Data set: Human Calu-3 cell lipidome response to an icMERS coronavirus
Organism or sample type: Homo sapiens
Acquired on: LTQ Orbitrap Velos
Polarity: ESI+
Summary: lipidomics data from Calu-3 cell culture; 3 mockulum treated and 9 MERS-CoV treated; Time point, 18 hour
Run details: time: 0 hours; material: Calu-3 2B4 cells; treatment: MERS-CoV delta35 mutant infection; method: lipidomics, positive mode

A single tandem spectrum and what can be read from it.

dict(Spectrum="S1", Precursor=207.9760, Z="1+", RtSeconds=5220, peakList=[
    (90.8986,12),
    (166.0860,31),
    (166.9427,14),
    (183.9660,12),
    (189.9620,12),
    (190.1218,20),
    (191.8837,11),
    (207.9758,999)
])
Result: Reads as inorganic or metal-containing ion. Estimated probability 0.65.
